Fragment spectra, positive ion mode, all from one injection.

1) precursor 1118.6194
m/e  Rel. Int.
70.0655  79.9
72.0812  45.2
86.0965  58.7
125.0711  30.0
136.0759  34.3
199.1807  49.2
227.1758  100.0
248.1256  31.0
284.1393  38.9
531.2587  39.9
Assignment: Ion C56H84N11O13+, likely [M+H]+ of C56H83N11O13; structure open. Observed at 3.8 min.
Annotated peaks: 284.1393: C16H18N3O2+; 248.1256: C10H14N7O+; 227.1758: C12H23N2O2+; 199.1807: C11H23N2O+; 136.0759: C8H10NO+; 125.0711: C6H9N2O+; 86.0965: C5H12N+; 72.0812: C4H10N+; 70.0655: C4H8N+
Structure candidates for C56H83N11O13 [M+H]+, most likely first: CC(C)CC(N)C(=O)NC(CC(C)C)C(=O)NC(C(=O)NC(C(=O)NC(Cc1ccc(O)cc1)C(=O)N1CCCC1C(=O)NC(Cc1c[nH]c2ccccc12)C(=O)NC(C(=O)NC(CCC(N)=O)C(=O)O)C(C)O)C(C)C)C(C)C (in silico), p=0.16; other, p=0.84

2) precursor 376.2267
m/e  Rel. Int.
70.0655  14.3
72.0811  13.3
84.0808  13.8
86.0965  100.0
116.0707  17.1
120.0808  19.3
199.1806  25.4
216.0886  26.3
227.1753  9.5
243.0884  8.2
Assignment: Tentatively Leu-Ile-Met, CCC(C)C(NC(=O)C(N)CC(C)C)C(=O)NC(CCSC)C(=O)O or a related isomer (C17H33N3O4S, [M+H]+). Observed at 2.6 min.
Annotated peaks: 227.1753: C12H23N2O2+; 199.1806: C11H23N2O+; 120.0808: C8H10N+; 116.0707: C5H10NO2+; 86.0965: C5H12N+; 84.0808: C5H10N+; 72.0811: C4H10N+; 70.0655: C4H8N+

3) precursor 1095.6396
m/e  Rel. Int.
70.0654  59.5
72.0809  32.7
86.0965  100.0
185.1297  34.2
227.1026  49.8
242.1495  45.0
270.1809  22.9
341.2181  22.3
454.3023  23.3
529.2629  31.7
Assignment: Ion C50H87N12O15+, likely [M+H]+ of C50H86N12O15; structure open. Observed at 3.8 min.
Annotated peaks: 270.1809: C13H24N3O3+; 242.1495: C11H20N3O3+; 227.1026: C10H15N2O4+; 86.0965: C5H12N+; 72.0809: C4H10N+; 70.0654: C4H8N+

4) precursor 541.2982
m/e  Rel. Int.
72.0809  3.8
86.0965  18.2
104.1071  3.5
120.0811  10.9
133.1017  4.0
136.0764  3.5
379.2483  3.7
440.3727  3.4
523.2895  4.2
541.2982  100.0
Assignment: Precursor loses H2O to 523.2895. By mass alone: 136.0764 C8H10NO+, 133.1017 C10H13+, 120.0811 C8H10N+, 104.1071 C5H14NO+, 86.0965 C5H12N+, 72.0809 C4H10N+. Often a marker: 136.0764 (tyrosine immonium), 120.0811 (phenylalanine immonium), 104.1071 (choline); isomers are possible. Observed at 4.0 min.

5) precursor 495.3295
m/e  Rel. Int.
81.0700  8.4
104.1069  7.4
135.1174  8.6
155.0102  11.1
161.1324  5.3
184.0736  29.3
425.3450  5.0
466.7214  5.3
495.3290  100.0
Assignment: By mass alone: 161.1324 C12H17+, 135.1174 C10H15+, 104.1069 C5H14NO+, 81.0700 C6H9+. Often a marker: 104.1069 (choline); isomers are possible. Observed at 6.2 min.

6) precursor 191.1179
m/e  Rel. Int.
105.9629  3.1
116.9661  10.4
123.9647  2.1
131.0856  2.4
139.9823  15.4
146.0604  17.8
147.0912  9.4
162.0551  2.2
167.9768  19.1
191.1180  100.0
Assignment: Precursor loses C2H7N to 146.0604. By mass alone: 147.0912 C9H11N2+, 131.0856 C10H11+. Observed at 2.0 min.

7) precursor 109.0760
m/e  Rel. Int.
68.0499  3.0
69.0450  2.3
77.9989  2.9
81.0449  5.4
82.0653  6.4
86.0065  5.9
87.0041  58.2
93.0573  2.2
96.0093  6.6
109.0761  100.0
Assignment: Ion C6H9N2+, likely [M+H]+ of C6H8N2; structure open. Observed at 7.0 min.

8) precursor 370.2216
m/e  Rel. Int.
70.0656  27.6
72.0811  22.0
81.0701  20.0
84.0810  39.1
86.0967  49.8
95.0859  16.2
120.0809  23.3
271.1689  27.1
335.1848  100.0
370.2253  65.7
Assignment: Precursor loses H2O + NH3 to 335.1848. Formula candidates: C19H32NO6+, score 0.85. Under C19H32NO6+: fragment formulas: 335.1848 C19H27O5+, 271.1689 C18H23O2+, 95.0859 C7H11+, 81.0701 C6H9+. Observed at 3.3 min.

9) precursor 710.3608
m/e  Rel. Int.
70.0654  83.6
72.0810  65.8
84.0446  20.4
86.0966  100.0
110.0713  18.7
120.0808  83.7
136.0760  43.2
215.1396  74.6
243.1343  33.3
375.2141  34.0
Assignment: By mass alone: 136.0760 C8H10NO+, 120.0808 C8H10N+, 110.0713 C5H8N3+, 86.0966 C5H12N+, 84.0446 C4H6NO+, 72.0810 C4H10N+, 70.0654 C4H8N+. Often a marker: 136.0760 (tyrosine immonium), 120.0808 (phenylalanine immonium), 110.0713 (histidine immonium); isomers are possible. Observed at 2.9 min.

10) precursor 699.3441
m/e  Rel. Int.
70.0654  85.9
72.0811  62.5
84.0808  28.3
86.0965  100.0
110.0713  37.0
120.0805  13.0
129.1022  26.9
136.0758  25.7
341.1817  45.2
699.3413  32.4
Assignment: By mass alone: 136.0758 C8H10NO+, 120.0805 C8H10N+, 110.0713 C5H8N3+, 86.0965 C5H12N+, 84.0808 C5H10N+, 72.0811 C4H10N+, 70.0654 C4H8N+. Often a marker: 136.0758 (tyrosine immonium), 110.0713 (histidine immonium), 86.0965 (leucine or isoleucine immonium); isomers are possible. Observed at 2.9 min.

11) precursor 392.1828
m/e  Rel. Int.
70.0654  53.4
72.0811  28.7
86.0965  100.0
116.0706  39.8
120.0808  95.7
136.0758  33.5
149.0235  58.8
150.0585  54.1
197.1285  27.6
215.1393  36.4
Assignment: Best ion formula, uncertain: C16H30N3O6S+. Observed at 2.1 min.
Annotated peaks: 215.1393: C10H19N2O3+; 197.1285: C10H17N2O2+; 150.0585: C5H12NO2S+; 149.0235: C8H5O3+; 136.0758: C8H10NO+; 120.0808: C8H10N+; 116.0706: C5H10NO2+; 86.0965: C5H12N+; 72.0811: C4H10N+; 70.0654: C4H8N+

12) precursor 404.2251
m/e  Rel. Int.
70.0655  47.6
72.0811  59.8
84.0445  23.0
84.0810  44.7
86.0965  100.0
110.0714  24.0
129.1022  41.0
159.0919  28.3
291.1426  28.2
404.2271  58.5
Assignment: Best ion formula, uncertain: C18H31N5NaO4+. Another ion of the same compound would help confirm this. Observed at 2.0 min.
Annotated peaks: 404.2271: C18H31N5NaO4+ precursor; 291.1426: C12H20N4NaO3+; 159.0919: C10H11N2+; 129.1022: C6H13N2O+; 110.0714: C5H8N3+; 86.0965: C5H12N+; 84.0810: C5H10N+; 84.0445: C4H6NO+; 72.0811: C4H10N+; 70.0655: C4H8N+

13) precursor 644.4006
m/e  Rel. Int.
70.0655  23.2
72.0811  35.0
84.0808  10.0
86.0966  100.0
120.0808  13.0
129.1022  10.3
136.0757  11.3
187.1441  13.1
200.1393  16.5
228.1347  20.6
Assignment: By mass alone: 120.0808 C8H10N+, 86.0966 C5H12N+, 84.0808 C5H10N+, 72.0811 C4H10N+, 70.0655 C4H8N+. Often a marker: 86.0966 (leucine or isoleucine immonium), 70.0655 (proline immonium); isomers are possible. Observed at 3.1 min.

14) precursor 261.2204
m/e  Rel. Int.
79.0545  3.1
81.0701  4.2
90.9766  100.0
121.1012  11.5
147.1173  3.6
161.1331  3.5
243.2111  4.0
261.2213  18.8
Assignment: The ion is C18H29O+. Some main peaks are unassigned, so the spectrum may be mixed. Observed at 6.2 min.

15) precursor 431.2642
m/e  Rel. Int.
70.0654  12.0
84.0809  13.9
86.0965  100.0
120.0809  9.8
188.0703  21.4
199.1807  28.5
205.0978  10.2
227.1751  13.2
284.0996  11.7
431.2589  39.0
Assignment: Ion C23H35N4O4+, likely [M+H]+ of C23H34N4O4; structure open. Observed at 3.3 min.
Annotated peaks: 227.1751: C12H23N2O2+; 205.0978: C11H13N2O2+; 199.1807: C11H23N2O+; 188.0703: C11H10NO2+; 120.0809: C8H10N+; 86.0965: C5H12N+; 84.0809: C5H10N+; 70.0654: C4H8N+
Structure candidates for C23H34N4O4 [M+H]+, most likely first: CC(C)CC(N)C(=O)NC(CC(C)C)C(=O)NC(Cc1c[nH]c2ccccc12)C(=O)O, p=0.17; CCC(C)C(N)C(=O)NC(CC(C)C)C(=O)NC(Cc1c[nH]c2ccccc12)C(=O)O, p=0.12; CCC(C)C(NC(=O)C(N)CC(C)C)C(=O)NC(Cc1c[nH]c2ccccc12)C(=O)O, p=0.10; CCC(C)C(N)C(=O)NC(C(=O)NC(Cc1c[nH]c2ccccc12)C(=O)O)C(C)CC, p=0.08; other, p=0.53

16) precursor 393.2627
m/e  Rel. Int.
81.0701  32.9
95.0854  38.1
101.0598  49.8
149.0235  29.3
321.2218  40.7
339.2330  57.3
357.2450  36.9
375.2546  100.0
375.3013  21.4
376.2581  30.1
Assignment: By mass alone: 95.0854 C7H11+, 81.0701 C6H9+. Observed at 4.3 min.

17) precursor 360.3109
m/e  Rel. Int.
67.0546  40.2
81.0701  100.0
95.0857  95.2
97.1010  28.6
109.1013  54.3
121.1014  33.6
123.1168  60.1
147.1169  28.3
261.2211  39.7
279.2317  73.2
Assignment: Ion C20H42NO4+, likely [M+NH4]+ of C20H38O4; structure open. Observed at 6.2 min.
Annotated peaks: 279.2317: C18H31O2+ (loss of C2H11NO2); 261.2211: C18H29O+ (loss of C2H13NO3); 147.1169: C11H15+; 123.1168: C9H15+; 121.1014: C9H13+; 109.1013: C8H13+; 97.1010: C7H13+; 95.0857: C7H11+; 81.0701: C6H9+; 67.0546: C5H7+

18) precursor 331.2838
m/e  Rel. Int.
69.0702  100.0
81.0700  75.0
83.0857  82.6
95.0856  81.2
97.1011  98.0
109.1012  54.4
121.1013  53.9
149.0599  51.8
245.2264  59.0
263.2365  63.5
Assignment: Tentatively methyl 10,18-dihydroxyoctadecanoate, COC(=O)CCCCCCCCC(O)CCCCCCCCO or a related isomer (C19H38O4, [M+H]+). Observed at 6.0 min.
Annotated peaks: 263.2365: C18H31O+ (loss of CH8O3); 245.2264: C18H29+ (loss of CH10O4); 121.1013: C9H13+; 109.1012: C8H13+; 97.1011: C7H13+; 95.0856: C7H11+; 83.0857: C6H11+; 81.0700: C6H9+; 69.0702: C5H9+
Structure candidates for C19H38O4 [M+H]+, most likely first: methyl 9,18-dihydroxyoctadecanoate, COC(=O)CCCCCCCC(O)CCCCCCCCCO, p=0.18; methyl 10,18-dihydroxyoctadecanoate, COC(=O)CCCCCCCCC(O)CCCCCCCCO, p=0.16; methyl 9,10-dihydroxyoctadecanoate, CCCCCCCCC(O)C(O)CCCCCCCC(=O)OC, p=0.04; other, p=0.62

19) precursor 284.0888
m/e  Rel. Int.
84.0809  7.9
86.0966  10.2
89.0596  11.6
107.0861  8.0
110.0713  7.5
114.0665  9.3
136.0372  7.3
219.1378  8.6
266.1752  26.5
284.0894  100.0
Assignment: Best ion formula, uncertain: C14H15NNaO4+. A better scan would help confirm this. Observed at 3.5 min.

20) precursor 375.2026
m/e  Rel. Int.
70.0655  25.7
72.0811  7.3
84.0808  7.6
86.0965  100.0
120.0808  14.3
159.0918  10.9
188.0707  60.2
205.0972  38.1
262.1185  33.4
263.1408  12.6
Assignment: Tentatively CCC(C)C(N)C(=O)NCC(=O)NC(Cc1c[nH]c2ccccc12)C(=O)O or a related isomer (C19H26N4O4, [M+H]+). Observed at 2.9 min.
Annotated peaks: 263.1408: C17H17N3+•; 262.1185: C13H16N3O3+; 205.0972: C11H13N2O2+; 188.0707: C11H10NO2+; 159.0918: C10H11N2+; 120.0808: C8H10N+; 86.0965: C5H12N+; 84.0808: C5H10N+; 72.0811: C4H10N+; 70.0655: C4H8N+
Structure candidates for C19H26N4O4 [M+H]+, most likely first: CCC(C)C(N)C(=O)NCC(=O)NC(Cc1c[nH]c2ccccc12)C(=O)O, p=0.28; other, p=0.72

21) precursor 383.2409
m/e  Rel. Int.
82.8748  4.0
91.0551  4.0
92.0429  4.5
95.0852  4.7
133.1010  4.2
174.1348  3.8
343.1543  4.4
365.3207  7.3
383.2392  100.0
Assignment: The ion is C19H36NaO6+. Another ion of the same compound would help confirm this. Observed at 4.9 min.

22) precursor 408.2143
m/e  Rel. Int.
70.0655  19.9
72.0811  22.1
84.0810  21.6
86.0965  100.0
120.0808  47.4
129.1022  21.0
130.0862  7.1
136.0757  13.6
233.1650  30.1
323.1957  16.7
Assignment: Tentatively Leu-Glu-Phe, CC(C)CC(N)C(=O)NC(CCC(=O)O)C(=O)NC(Cc1ccccc1)C(=O)O or a related isomer (C20H29N3O6, [M+H]+). Observed at 2.2 min.
Annotated peaks: 323.1957: C17H27N2O4+ (loss of C3H3NO2); 233.1650: C14H21N2O+; 136.0757: C8H10NO+; 130.0862: C6H12NO2+; 129.1022: C6H13N2O+; 120.0808: C8H10N+; 86.0965: C5H12N+; 84.0810: C5H10N+; 72.0811: C4H10N+; 70.0655: C4H8N+

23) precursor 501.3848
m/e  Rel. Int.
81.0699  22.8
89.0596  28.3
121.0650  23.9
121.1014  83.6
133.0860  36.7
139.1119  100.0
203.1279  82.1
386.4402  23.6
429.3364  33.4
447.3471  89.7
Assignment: By mass alone: 139.1119 C9H15O+, 121.1014 C9H13+, 121.0650 C8H9O+, 89.0596 C4H9O2+, 81.0699 C6H9+. Often a marker: 89.0596 (polyethylene glycol unit); isomers are possible. Observed at 6.7 min.

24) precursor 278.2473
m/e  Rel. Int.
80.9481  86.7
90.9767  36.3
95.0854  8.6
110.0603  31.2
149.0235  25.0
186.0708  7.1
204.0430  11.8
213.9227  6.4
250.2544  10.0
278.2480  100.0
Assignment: Best ion formula, uncertain: C18H32NO+. This spectrum alone may not be enough to confirm it. Some main peaks are unassigned, so the spectrum may be mixed. Observed at 7.3 min.

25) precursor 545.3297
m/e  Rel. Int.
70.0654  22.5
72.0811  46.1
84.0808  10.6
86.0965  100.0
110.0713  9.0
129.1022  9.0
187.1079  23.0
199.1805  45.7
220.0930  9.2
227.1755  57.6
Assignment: Best ion formula, uncertain: C24H45N6O8+. Observed at 2.3 min.
Annotated peaks: 227.1755: C12H23N2O2+; 220.0930: C7H14N3O5+; 199.1805: C11H23N2O+; 187.1079: C8H15N2O3+; 129.1022: C6H13N2O+; 110.0713: C5H8N3+; 86.0965: C5H12N+; 84.0808: C5H10N+; 72.0811: C4H10N+; 70.0654: C4H8N+

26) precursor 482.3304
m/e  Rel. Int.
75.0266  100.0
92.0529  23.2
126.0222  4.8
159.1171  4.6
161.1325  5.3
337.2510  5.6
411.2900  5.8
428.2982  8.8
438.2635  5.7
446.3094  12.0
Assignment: Tentatively CSCCNC(=O)CCC(C)C1CCC2C3C(O)C(O)C4CC(O)CCC4(C)C3CCC12C (C27H47NO4S, [M+H]+). Class: Steroids and steroid derivatives. Observed at 4.7 min.
Annotated peaks: 446.3094: C27H44NO2S+ (loss of 2 H2O); 428.2982: C27H42NOS+ (loss of 3 H2O); 337.2510: C24H33O+; 161.1325: C12H17+; 159.1171: C12H15+; 126.0222: C2H8NO3S+; 92.0529: C3H10NS+; 75.0266: C3H7S+
Structure candidates for C27H47NO4S [M+H]+, most likely first: CSCCNC(=O)CCC(C)C1CCC2C3C(O)C(O)C4CC(O)CCC4(C)C3CCC12C, p=0.56; CSCCNC(=O)CCC(C)C1CCC2C3C(O)CC4CC(O)CCC4(C)C3CC(O)C12C, p=0.17; other, p=0.27

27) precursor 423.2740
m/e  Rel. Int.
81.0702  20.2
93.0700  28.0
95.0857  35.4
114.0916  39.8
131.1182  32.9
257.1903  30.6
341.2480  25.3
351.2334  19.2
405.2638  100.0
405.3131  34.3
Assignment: Ion C24H39O6+, likely [M+H]+ of C24H38O6; structure open. A better scan would help confirm this. Observed at 4.8 min.
Annotated peaks: 405.2638: C24H37O5+ (loss of H2O); 351.2334: C24H31O2+ (loss of H8O4); 341.2480: C23H33O2+ (loss of CH6O4); 257.1903: C18H25O+; 95.0857: C7H11+; 93.0700: C7H9+; 81.0702: C6H9+

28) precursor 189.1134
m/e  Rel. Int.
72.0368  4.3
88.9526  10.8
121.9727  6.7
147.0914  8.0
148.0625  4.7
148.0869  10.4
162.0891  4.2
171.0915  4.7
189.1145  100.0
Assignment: The ion is C10H13N4+. A better scan would help confirm this. Observed at 6.3 min.

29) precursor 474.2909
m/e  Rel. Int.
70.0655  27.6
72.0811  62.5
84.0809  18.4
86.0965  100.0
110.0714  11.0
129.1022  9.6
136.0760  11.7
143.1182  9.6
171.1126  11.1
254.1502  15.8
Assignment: By mass alone: 143.1182 C7H15N2O+, 136.0760 C8H10NO+, 86.0965 C5H12N+, 84.0809 C5H10N+, 72.0811 C4H10N+, 70.0655 C4H8N+. Often a marker: 86.0965 (leucine or isoleucine immonium), 84.0809 (lysine or pipecolate immonium), 70.0655 (proline immonium); isomers are possible. Observed at 2.7 min.

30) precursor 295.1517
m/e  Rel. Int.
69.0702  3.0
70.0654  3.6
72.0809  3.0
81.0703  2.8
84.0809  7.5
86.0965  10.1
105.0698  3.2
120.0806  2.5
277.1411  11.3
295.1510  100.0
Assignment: Precursor loses H2O to 277.1411. By mass alone: 120.0806 C8H10N+, 105.0698 C8H9+, 86.0965 C5H12N+, 84.0809 C5H10N+, 81.0703 C6H9+, 72.0809 C4H10N+, 70.0654 C4H8N+, 69.0702 C5H9+. Often a marker: 120.0806 (phenylalanine immonium), 86.0965 (leucine or isoleucine immonium), 84.0809 (lysine or pipecolate immonium); isomers are possible. Observed at 3.2 min.

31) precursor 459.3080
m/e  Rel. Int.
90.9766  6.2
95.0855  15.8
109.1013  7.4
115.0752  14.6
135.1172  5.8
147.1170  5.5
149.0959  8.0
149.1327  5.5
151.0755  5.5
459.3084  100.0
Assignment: The ion is C28H43O5+. A better scan would help confirm this. Observed at 6.2 min.
Annotated peaks: 459.3084: C28H43O5+ precursor; 151.0755: C9H11O2+; 149.1327: C11H17+; 149.0959: C10H13O+; 147.1170: C11H15+; 135.1172: C10H15+; 115.0752: C6H11O2+; 109.1013: C8H13+; 95.0855: C7H11+

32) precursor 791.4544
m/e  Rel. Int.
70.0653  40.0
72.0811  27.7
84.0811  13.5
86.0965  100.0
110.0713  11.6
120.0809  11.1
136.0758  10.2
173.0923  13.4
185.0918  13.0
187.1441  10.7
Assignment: By mass alone: 173.0923 C7H13N2O3+, 136.0758 C8H10NO+, 120.0809 C8H10N+, 86.0965 C5H12N+, 84.0811 C5H10N+, 72.0811 C4H10N+, 70.0653 C4H8N+. Often a marker: 86.0965 (leucine or isoleucine immonium), 70.0653 (proline immonium); isomers are possible. Observed at 2.9 min.

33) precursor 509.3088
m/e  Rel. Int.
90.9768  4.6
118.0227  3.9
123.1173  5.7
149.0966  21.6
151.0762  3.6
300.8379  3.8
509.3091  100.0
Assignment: By mass alone: 151.0762 C9H11O2+, 149.0966 C10H13O+, 123.1173 C9H15+. Observed at 5.9 min.

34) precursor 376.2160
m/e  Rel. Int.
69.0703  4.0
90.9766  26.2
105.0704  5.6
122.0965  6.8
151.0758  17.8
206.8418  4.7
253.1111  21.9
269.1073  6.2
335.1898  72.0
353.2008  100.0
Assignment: By mass alone: 122.0965 C8H12N+, 105.0704 C8H9+. Observed at 6.8 min.

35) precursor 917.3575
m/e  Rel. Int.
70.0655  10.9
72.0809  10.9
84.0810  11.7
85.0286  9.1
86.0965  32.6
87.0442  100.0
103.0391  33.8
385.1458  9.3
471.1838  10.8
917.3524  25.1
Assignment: By mass alone: 103.0391 C4H7O3+, 87.0442 C4H7O2+, 86.0965 C5H12N+, 85.0286 C4H5O2+, 84.0810 C5H10N+, 72.0809 C4H10N+, 70.0655 C4H8N+. Often a marker: 86.0965 (leucine or isoleucine immonium); isomers are possible. Observed at 4.9 min.

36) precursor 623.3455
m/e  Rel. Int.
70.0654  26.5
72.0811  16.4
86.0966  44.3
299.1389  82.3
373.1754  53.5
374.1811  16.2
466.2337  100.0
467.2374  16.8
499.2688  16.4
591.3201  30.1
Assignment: Ion C34H47N4O7+, likely [M+H]+ of C34H46N4O7; structure open. Observed at 3.8 min.
Annotated peaks: 591.3201: C33H43N4O6+ (loss of CH4O); 499.2688: C29H39O7+; 466.2337: C26H32N3O5+; 373.1754: C20H25N2O5+; 299.1389: C17H19N2O3+; 86.0966: C5H12N+; 72.0811: C4H10N+; 70.0654: C4H8N+
